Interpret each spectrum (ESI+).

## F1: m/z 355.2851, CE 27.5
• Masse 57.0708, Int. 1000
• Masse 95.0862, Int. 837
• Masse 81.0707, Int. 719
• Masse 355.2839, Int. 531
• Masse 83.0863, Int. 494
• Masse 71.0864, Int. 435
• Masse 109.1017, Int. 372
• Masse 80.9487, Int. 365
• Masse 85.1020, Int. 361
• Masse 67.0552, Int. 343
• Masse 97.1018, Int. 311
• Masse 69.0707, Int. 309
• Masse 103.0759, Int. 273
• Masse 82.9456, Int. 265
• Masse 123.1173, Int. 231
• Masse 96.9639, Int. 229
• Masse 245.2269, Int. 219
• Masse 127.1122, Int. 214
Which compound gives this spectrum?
By mass alone: 127.1122 C8H15O+, 109.1017 C8H13+, 103.0759 C5H11O2+, 97.1018 C7H13+, 95.0862 C7H11+, 85.1020 C6H13+, 83.0863 C6H11+, 81.0707 C6H9+, 71.0864 C5H11+, 69.0707 C5H9+. It comes off at 96 s.

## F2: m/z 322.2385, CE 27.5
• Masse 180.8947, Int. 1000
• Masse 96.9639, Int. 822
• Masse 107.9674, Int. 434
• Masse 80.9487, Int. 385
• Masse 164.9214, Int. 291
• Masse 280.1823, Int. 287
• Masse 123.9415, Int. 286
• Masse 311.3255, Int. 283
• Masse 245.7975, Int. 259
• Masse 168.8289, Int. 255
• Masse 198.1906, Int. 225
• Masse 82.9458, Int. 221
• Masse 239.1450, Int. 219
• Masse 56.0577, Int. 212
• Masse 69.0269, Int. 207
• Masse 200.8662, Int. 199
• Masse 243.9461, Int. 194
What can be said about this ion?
Best ion formula, uncertain: C19H32NO3+. This scan alone may not settle the call. Some main peaks are unassigned, so the spectrum may be mixed. It comes off at 97 s.

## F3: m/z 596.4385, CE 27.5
• Masse 135.1172, Int. 1000
• Masse 133.0863, Int. 517 [C6H13O3+]
• Masse 89.0604, Int. 497 [C4H9O2+]
• Masse 121.1017, Int. 245
• Masse 191.1799, Int. 217 [C14H23+]
• Masse 107.0861, Int. 187 [C8H11+]
• Masse 177.1126, Int. 158 [C8H17O4+]
• Masse 83.0863, Int. 140 [C6H11+]
• Masse 149.1330, Int. 128
• Masse 239.1495, Int. 127 [C10H23O6+]
• Masse 195.1232, Int. 127 [C8H19O5+]
• Masse 95.0862, Int. 104 [C7H11+]
• Masse 149.1175, Int. 94
• Masse 109.1018, Int. 86 [C8H13+]
• Masse 93.0706, Int. 79 [C7H9+]
• Masse 283.1759, Int. 76 [C12H27O7+]
• Masse 107.0709, Int. 63 [C4H11O3+]
• Masse 69.0707, Int. 61 [C5H9+]
Identity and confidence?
Best ion formula, uncertain: C30H62NO10+. (p = 0.52). It comes off at 97 s.

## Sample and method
Organism or sample type: Homo sapiens
Instrument: Thermo Q Exactive Orbitrap
Preparation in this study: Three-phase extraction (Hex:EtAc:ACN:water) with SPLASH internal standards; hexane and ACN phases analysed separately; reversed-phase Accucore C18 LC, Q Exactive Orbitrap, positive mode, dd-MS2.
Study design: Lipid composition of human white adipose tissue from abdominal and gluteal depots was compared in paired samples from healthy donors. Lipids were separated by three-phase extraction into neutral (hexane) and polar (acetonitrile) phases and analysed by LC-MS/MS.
Material: adipose tissue
Clinical group: healthy
Extract: hexane phase (neutral lipids)
This injection: chromatography: Reversed phase; Thermo Accucore C18 (150 x 2.1mm,2.6um)
Study: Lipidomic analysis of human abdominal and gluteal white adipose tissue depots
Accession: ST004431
